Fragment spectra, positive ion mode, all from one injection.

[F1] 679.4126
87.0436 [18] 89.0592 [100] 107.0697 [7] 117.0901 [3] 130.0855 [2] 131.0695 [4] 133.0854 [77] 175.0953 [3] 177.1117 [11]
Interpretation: [M+H]+ of C30H62O16, probably HO-PEG15-OH, OCCOCCOCCOCCOCCOCCOCCOCCOCCOCCOCCOCCOCCOCCOCCO. Class: Organooxygen compounds. Retention 4.4 min.
Fragment ions: 87.0436 = C4H7O2+; 89.0592 = C4H9O2+ (piece *CCOCCO); 107.0697 = C4H11O3+ (piece *OCCOCCO); 133.0854 = C6H13O3+ (piece *CCOCCOCCO); 177.1117 = C8H17O4+ (piece *CCOCCOCCOCCO)
Ranked candidates for C30H62O16 [M+H]+: HO-PEG15-OH, OCCOCCOCCOCCOCCOCCOCCOCCOCCOCCOCCOCCOCCOCCOCCO, p=0.85; something else, p=0.15

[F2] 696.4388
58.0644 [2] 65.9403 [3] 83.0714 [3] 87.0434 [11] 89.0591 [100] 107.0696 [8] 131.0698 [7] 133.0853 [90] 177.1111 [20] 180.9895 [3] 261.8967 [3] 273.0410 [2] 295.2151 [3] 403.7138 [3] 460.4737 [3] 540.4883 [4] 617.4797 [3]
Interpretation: [M+NH4]+ of C30H62O16, probably HO-PEG15-OH, OCCOCCOCCOCCOCCOCCOCCOCCOCCOCCOCCOCCOCCOCCOCCO. Class: Organooxygen compounds. Retention 4.4 min.
Fragment ions: 87.0434 = C4H7O2+; 89.0591 = C4H9O2+ (piece *CCOCCO); 107.0696 = C4H11O3+ (piece *OCCOCCO); 131.0698 = C6H11O3+; 133.0853 = C6H13O3+ (piece *CCOCCOCCO); 177.1111 = C8H17O4+ (piece *CCOCCOCCOCCO)
Ranked candidates for C30H62O16 [M+NH4]+: HO-PEG15-OH, OCCOCCOCCOCCOCCOCCOCCOCCOCCOCCOCCOCCOCCOCCOCCO, p=0.88; something else, p=0.12

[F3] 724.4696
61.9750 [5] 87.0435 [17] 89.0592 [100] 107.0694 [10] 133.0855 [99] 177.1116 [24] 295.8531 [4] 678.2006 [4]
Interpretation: Best ion formula, uncertain: C32H70NO16+. Retention 4.4 min.
Fragment ions: 87.0435 = C4H7O2+; 89.0592 = C4H9O2+; 107.0694 = C4H11O3+; 133.0855 = C6H13O3+; 177.1116 = C8H17O4+
Ranked candidates for C32H66O16 [M+NH4]+: OCCOCCOCCOCCOCCOCCOCCOCCCCOCCOCCOCCOCCOCCOCCOCCO (in silico), p=0.11; CCOCCOCCOCCOCCOCCOCCOCCOCCOCCOCCOCCOCCOCCOCCOCCO, p=0.04; something else, p=0.85

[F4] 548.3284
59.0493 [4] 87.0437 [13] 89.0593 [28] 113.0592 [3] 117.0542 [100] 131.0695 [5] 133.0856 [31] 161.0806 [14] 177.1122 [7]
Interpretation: [M+NH4]+ of C23H46O13, probably COC(=O)COCCOCCOCCOCCOCCOCCOCCOCCOCCOCCO. Class: Carboxylic acids and derivatives. Retention 4.5 min.
Fragment ions: 59.0493 = C3H7O+; 87.0437 = C4H7O2+; 89.0593 = C4H9O2+ (piece *CCOCCO); 117.0542 = C5H9O3+; 131.0695 = C6H11O3+; 133.0856 = C6H13O3+ (piece *CCOCCOCCO); 161.0806 = C7H13O4+; 177.1122 = C8H17O4+ (piece *CCOCCOCCOCCO)
Ranked candidates for C23H46O13 [M+NH4]+: COC(=O)COCCOCCOCCOCCOCCOCCOCCOCCOCCOCCO, p=0.72; O=C(O)CCOCCOCCOCCOCCOCCOCCOCCOCCOCCOCCO, p=0.04; something else, p=0.24

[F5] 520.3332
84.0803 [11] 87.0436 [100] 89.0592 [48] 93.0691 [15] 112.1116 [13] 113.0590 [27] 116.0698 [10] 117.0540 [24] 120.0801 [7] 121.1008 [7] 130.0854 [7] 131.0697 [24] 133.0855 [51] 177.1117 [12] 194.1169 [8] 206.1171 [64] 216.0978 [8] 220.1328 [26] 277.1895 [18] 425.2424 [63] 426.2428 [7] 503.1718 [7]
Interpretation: Best ion formula, uncertain: C22H50NO12+. Class: Organooxygen compounds. Retention 4.5 min.
Fragment ions: 87.0436 = C4H7O2+; 89.0592 = C4H9O2+; 93.0691 = C7H9+; 113.0590 = C6H9O2+; 117.0540 = C5H9O3+; 121.1008 = C9H13+; 131.0697 = C6H11O3+; 133.0855 = C6H13O3+; 177.1117 = C8H17O4+; 194.1169 = C11H16NO2+; 206.1171 = C12H16NO2+; 220.1328 = C13H18NO2+

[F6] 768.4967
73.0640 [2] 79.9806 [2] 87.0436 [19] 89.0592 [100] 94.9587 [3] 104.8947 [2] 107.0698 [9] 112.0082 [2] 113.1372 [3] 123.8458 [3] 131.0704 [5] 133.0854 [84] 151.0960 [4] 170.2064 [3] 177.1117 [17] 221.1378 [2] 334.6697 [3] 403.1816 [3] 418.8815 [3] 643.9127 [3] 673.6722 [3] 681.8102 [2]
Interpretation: Ion C34H74NO17+, likely [M+NH4]+ of C34H70O17; structure open. Class: Organooxygen compounds. Retention 4.5 min.
Fragment ions: 87.0436 = C4H7O2+; 89.0592 = C4H9O2+; 107.0698 = C4H11O3+; 131.0704 = C6H11O3+; 133.0854 = C6H13O3+; 151.0960 = C6H15O4+; 177.1117 = C8H17O4+
Ranked candidates for C34H70O17 [M+NH4]+: CCC(CO)(COCCOCCOCCOCCOCCOCCOCCO)COCCOCCOCCOCCOCCOCCOCCO (in silico), p=0.07; CCC(COCCOCCOCCOCCO)(COCCOCCOCCOCCOCCO)COCCOCCOCCOCCOCCO (in silico), p=0.04; something else, p=0.89

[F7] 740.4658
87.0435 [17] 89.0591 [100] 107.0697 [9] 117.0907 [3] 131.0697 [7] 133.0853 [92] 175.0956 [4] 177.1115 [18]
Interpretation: [M+NH4]+ of C32H66O17, probably HO-PEG16-OH, OCCOCCOCCOCCOCCOCCOCCOCCOCCOCCOCCOCCOCCOCCOCCOCCO. Class: Organooxygen compounds. Retention 4.5 min.
Fragment ions: 87.0435 = C4H7O2+; 89.0591 = C4H9O2+ (piece *CCOCCO); 107.0697 = C4H11O3+ (piece *OCCOCCO); 131.0697 = C6H11O3+; 133.0853 = C6H13O3+ (piece *CCOCCOCCO); 175.0956 = C8H15O4+; 177.1115 = C8H17O4+ (piece *CCOCCOCCOCCO)
Ranked candidates for C32H66O17 [M+NH4]+: HO-PEG16-OH, OCCOCCOCCOCCOCCOCCOCCOCCOCCOCCOCCOCCOCCOCCOCCOCCO, p=0.84; something else, p=0.16

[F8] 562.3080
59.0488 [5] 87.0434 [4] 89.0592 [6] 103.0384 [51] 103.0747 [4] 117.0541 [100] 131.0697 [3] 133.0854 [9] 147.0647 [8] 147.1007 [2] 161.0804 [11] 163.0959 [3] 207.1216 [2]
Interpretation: [M+NH4]+ of C23H44O14; best candidate, uncertain: COC(=O)COCCOCCOCCOCCOCCOCCOCCOCCOCCOCC(=O)O. Class: Carboxylic acids and derivatives. Retention 4.6 min.
Fragment ions: 59.0488 = C3H7O+; 89.0592 = C4H9O2+; 103.0384 = C4H7O3+; 117.0541 = C5H9O3+; 133.0854 = C6H13O3+; 147.0647 = C6H11O4+; 161.0804 = C7H13O4+
Ranked candidates for C23H44O14 [M+NH4]+: COC(=O)COCCOCCOCCOCCOCCOCCOCCOCCOCCOCC(=O)O, p=0.63; something else, p=0.37

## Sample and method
Source given for the study: environmental samples
Acquired on: LTQ Orbitrap Elite
Preparation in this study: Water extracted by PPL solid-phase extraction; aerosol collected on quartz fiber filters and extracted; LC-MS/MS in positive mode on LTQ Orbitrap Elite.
Sample metadata: setting: river water (Tijuana River); latitude and longitude as deposited: 32.55 N, 117.08 W; method: LC-MS/MS positive mode, LTQ Orbitrap Elite; extract: PPL solid-phase extraction; material: seawater or river water; site: Tijuana River
Dataset: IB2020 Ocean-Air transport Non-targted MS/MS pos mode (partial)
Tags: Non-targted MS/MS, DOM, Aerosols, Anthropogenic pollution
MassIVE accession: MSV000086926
